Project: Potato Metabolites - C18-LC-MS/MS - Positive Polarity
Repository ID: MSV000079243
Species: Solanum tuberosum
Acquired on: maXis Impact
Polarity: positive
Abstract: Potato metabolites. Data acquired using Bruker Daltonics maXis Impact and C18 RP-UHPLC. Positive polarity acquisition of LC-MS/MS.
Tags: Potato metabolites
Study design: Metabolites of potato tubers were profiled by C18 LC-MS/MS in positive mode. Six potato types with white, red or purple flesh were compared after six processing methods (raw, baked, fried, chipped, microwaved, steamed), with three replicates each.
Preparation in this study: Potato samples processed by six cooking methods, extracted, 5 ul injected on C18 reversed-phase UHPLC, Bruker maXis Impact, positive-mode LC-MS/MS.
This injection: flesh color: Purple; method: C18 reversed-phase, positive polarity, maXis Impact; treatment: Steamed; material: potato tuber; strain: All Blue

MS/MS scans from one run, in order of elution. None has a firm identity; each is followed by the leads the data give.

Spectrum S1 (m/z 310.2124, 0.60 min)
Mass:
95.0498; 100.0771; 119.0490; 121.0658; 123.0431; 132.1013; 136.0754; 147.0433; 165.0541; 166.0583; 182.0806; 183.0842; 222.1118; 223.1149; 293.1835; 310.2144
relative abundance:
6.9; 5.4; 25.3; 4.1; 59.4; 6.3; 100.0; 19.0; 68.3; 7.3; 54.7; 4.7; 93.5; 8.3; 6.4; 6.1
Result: Tentative composition C16H28N3O3+.
Ranked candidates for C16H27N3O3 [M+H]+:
- NCCCNCCCCNC(=O)CCc1ccc(O)c(O)c1 0.38
- NCCCCNCCCNC(=O)CCc1ccc(O)c(O)c1 0.13
- other 0.49
Peak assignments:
- 95.0498 C6H7O+
- 119.0490 C8H7O+
- 121.0658 C8H9O+
- 123.0431 C7H7O2+
- 132.1013 C6H14NO2+
- 136.0754 C8H10NO+
- 147.0433 C9H7O2+
- 165.0541 C9H9O3+
- 182.0806 C9H12NO3+
- 222.1118 C12H16NO3+ loss of C4H12N2
- 293.1835 C16H25N2O3+ loss of NH3
- 310.2144 precursor

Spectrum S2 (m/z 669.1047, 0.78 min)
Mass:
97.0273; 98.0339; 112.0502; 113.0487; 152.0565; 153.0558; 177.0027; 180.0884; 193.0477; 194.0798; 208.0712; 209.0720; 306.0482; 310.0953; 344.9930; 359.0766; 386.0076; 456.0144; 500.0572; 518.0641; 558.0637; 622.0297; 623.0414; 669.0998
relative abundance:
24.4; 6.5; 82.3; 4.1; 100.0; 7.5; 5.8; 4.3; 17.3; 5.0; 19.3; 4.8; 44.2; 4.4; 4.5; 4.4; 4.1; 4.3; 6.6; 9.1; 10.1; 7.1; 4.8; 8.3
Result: Tentative composition C19H27N8O15P2+.
Ranked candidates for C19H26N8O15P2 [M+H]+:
- Nc1ccn(C2OC(COP(=O)(O)OC3C(O)C(COP(=O)(O)O)OC3n3cnc4c(=O)[nH]c(N)nc43)C(O)C2O)c(=O)n1 0.14
- Nc1ccn(C2OC(COP(=O)(O)O)C(OP(=O)(O)OCC3OC(n4cnc5c(=O)[nH]c(N)nc54)C(O)C3O)C2O)c(=O)n1 0.09
- Nc1ccn(C2OC(COP(=O)(O)OC3C(COP(=O)(O)O)OC(n4cnc5c(O)nc(N)nc54)C3O)C(O)C2O)c(=O)n1 0.08
- Nc1ccn(C2OC(CO)C(OP(=O)(O)OCC3OC(n4cnc5c(=O)[nH]c(N)nc54)C(O)C3OP(=O)(O)O)C2O)c(=O)n1 0.06
- Nc1ccn(C2OC(COP(=O)(O)OP(=O)(O)OCC3OC(n4cnc5c(=O)[nH]c(N)nc54)C(O)C3O)C(O)C2O)c(=O)n1 0.05
- other 0.58
Peak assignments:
- 97.0273 C5H5O2+
- 98.0339 C3H4N3O+
- 112.0502 C4H6N3O+
- 669.0998 precursor

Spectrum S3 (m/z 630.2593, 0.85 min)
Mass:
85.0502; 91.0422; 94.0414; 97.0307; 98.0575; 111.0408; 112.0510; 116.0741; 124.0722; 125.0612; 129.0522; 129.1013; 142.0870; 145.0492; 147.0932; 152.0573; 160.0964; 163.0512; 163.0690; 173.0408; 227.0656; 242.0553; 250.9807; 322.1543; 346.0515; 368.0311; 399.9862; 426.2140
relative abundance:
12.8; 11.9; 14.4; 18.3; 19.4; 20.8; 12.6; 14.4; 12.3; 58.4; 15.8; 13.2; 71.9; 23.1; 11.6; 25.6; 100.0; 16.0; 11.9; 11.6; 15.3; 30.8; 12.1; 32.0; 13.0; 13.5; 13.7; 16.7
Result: Tentative composition C25H44NO17+. This scan alone may not settle the call.
Peak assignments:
- 145.0492 C6H9O4+
- 160.0964 C7H14NO3+
- 368.0311 C7H14NO16+

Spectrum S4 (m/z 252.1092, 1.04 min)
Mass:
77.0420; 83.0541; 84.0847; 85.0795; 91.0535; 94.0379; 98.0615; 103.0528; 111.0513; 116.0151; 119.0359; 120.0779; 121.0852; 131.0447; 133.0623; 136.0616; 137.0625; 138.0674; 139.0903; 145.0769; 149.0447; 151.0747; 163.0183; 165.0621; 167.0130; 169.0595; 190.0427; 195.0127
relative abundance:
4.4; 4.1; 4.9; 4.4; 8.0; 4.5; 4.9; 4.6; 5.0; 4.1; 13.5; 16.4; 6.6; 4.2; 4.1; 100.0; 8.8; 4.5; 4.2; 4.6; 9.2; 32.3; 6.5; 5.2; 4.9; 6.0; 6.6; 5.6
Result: C10H14N5O3+; most likely C10H13N5O3 as [M+H]+. No structure assigned.
Ranked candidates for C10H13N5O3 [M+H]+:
- Oxetanocin A, Nc1ncnc2c1ncn2C1OC(CO)C1CO 0.09
- cordycepin, Nc1ncnc2c1ncn2C1OC(CO)CC1O 0.05
- 5'-deoxyadenosine, CC1OC(n2cnc3c(N)ncnc32)C(O)C1O 0.04
- other 0.82
Peak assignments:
- 91.0535 C7H7+
- 119.0359 C5H3N4+
- 131.0447 C4H7N2O3+
- 136.0616 C5H6N5+
- 145.0769 C9H9N2+
- 149.0447 C6H5N4O+
- 169.0595 C7H9N2O3+ loss of C3H5N3

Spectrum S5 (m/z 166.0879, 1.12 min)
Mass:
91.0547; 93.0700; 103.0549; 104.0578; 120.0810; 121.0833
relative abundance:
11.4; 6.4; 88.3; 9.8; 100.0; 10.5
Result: [M+H]+ of C9H11NO2; a weak lead is Phenylalanine, NC(Cc1ccccc1)C(=O)O or something close to it.
Ranked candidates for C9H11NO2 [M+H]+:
- Phenylalanine, NC(Cc1ccccc1)C(=O)O 0.36
- other 0.64
Peak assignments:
- 91.0547 C7H7+ loss of C2H5NO2
- 93.0700 C7H9+ loss of C2H3NO2
- 103.0549 C8H7+ loss of CH5NO2
- 120.0810 C8H10N+ loss of CH2O2

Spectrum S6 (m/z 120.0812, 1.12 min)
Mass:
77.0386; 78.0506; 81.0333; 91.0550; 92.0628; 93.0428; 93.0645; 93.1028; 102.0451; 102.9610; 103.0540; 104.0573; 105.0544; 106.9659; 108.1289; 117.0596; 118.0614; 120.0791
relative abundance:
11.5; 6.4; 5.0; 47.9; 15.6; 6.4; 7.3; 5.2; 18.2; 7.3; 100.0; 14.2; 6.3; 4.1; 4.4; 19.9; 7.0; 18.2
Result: Ion formula C8H10N+; adduct and structure open. This scan alone may not settle the call.
Peak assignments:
- 77.0386 C6H5+ loss of C2H5N
- 91.0550 C7H7+ loss of CH3N
- 103.0540 C8H7+ loss of NH3

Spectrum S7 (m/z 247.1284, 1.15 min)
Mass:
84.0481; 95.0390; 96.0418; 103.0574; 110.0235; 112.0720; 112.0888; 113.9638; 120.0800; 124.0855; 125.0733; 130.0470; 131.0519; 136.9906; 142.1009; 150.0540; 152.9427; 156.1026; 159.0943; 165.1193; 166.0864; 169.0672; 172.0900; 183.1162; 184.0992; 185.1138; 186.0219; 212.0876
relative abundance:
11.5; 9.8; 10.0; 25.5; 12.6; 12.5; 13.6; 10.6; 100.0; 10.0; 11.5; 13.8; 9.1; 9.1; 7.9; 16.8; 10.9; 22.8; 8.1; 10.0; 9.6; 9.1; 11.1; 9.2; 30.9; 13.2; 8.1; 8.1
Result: Tentative composition C10H19N2O5+. This scan alone may not settle the call.
Ranked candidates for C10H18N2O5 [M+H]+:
- 2-amino-5-[[(1S)-1-carboxybutyl]amino]-5-oxopentanoic acid, CCCC(NC(=O)CCC(N)C(=O)O)C(=O)O 0.09
- gamma-glutamylvaline, CC(C)C(NC(=O)CCC(N)C(=O)O)C(=O)O 0.09
- 2,6-diamino-7-methyl-5-oxononanedioic acid, CC(CC(=O)O)C(N)C(=O)CCC(N)C(=O)O 0.04
- other 0.78
Peak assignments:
- 110.0235 C5H4NO2+
- 120.0800 C8H10N+
- 150.0540 C8H8NO2+ loss of C2H11NO3
- 156.1026 C8H14NO2+ loss of C2H5NO3
- 166.0864 C9H12NO2+ loss of CH7NO3

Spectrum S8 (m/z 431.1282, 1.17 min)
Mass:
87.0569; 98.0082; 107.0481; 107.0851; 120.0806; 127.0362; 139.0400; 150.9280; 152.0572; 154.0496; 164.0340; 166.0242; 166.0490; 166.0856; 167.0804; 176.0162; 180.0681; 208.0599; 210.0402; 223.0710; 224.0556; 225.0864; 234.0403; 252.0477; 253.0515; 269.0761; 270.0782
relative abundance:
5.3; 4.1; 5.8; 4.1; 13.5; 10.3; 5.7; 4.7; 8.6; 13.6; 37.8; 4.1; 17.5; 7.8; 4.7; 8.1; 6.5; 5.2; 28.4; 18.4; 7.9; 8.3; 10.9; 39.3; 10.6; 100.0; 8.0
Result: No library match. No formula scored well. Precursor loses C6H10O5 to 269.0761. Small ions: 120.0806 C8H10N+.

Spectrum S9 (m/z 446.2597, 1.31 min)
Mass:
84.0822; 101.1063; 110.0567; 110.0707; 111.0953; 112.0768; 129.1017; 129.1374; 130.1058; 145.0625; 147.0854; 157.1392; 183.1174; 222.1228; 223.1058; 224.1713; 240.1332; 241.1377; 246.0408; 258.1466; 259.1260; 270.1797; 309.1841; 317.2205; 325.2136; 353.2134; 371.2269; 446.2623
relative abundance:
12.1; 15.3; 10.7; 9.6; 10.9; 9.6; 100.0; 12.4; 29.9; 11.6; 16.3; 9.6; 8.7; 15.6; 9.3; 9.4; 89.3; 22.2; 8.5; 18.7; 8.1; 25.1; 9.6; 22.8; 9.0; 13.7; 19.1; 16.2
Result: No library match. No formula scored well. Precursor loses C2H5NO2 to 371.2269. Small ions: 129.1374 C7H17N2+, 112.0768 C6H10NO+, 101.1063 C5H13N2+.

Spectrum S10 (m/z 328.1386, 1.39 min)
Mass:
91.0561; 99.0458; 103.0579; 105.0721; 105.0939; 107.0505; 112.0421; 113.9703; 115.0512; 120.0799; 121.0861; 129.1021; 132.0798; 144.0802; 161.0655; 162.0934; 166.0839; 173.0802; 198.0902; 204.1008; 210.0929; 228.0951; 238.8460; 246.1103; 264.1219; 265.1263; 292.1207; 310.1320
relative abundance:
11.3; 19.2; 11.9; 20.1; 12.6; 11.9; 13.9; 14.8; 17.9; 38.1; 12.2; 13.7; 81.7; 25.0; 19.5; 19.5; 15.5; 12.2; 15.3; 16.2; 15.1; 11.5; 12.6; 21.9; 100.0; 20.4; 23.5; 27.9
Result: C15H22NO7+; most likely C15H21NO7 as [M+H]+. No structure assigned.

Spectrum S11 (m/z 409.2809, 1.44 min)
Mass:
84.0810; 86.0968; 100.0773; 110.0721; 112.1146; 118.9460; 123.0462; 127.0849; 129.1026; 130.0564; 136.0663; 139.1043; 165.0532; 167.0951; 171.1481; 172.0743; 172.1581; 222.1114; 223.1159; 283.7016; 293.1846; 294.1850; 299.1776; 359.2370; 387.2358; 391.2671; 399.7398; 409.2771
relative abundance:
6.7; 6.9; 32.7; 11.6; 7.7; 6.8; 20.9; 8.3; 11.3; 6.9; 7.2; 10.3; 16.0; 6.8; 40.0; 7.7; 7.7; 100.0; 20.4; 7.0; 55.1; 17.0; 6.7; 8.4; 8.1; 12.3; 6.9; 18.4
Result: C21H37N4O4+; most likely C21H36N4O4 as [M+H]+. No structure assigned. Likely class: Phenols. This scan alone may not settle the call.
Ranked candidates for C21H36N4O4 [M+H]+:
- CC(=O)NCCCNCCCCNCCCNC(=O)CCc1ccc(O)c(O)c1 (in silico) 0.16
- other 0.84
Peak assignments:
- 84.0810 C5H10N+
- 86.0968 C5H12N+
- 110.0721 C5H8N3+
- 127.0849 C6H11N2O+
- 171.1481 C9H19N2O+
- 172.0743 C11H10NO+
- 222.1114 C12H16NO3+
- 293.1846 C16H25N2O3+
- 391.2671 C21H35N4O3+ loss of H2O
- 409.2771 precursor

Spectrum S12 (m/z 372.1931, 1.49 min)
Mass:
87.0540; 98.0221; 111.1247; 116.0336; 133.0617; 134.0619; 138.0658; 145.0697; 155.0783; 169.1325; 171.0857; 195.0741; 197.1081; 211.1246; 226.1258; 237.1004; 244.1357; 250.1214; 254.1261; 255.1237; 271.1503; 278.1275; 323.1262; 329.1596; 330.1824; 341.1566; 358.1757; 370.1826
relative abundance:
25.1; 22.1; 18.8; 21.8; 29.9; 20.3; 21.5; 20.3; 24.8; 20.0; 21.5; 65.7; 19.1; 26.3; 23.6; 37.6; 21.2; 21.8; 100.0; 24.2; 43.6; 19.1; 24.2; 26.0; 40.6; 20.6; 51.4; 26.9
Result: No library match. No formula scored well. Precursor loses C2H2O to 330.1824. Small ions: 116.0336 C4H6NO3+, 87.0540 C3H7N2O+.

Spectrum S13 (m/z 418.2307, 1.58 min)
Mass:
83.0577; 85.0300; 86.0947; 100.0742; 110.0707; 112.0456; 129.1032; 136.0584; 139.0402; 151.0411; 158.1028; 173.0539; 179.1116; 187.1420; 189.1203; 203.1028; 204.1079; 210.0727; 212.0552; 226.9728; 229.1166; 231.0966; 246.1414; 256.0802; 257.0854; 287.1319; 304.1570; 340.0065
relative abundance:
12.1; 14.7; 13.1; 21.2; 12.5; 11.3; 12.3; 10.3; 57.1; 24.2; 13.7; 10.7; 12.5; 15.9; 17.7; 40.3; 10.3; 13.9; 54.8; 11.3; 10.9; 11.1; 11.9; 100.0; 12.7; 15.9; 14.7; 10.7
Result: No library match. No formula scored well. Small ions: 173.0539 C6H9N2O4+.

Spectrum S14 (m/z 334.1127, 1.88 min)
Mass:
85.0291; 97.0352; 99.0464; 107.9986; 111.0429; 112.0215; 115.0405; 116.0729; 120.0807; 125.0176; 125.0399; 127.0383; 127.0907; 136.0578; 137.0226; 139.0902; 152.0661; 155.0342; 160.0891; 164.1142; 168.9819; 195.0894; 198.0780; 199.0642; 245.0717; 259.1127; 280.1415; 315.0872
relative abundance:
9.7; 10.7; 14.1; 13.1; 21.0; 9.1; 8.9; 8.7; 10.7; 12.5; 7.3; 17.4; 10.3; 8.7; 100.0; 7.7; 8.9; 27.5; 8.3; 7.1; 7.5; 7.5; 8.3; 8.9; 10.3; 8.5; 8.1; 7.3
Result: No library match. No formula scored well. Small ions: 120.0807 C8H10N+, 85.0291 C4H5O2+.

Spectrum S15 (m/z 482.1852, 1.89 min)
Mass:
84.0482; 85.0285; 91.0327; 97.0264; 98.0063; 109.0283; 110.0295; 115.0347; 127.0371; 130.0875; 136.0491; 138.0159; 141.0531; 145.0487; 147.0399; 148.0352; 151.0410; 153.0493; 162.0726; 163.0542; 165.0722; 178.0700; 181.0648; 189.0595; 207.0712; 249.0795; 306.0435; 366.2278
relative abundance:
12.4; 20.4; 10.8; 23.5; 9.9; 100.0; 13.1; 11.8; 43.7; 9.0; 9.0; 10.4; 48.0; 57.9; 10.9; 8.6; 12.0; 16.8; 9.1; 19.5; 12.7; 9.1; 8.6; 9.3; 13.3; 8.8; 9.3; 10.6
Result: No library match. No formula scored well. Small ions: 85.0285 C4H5O2+.
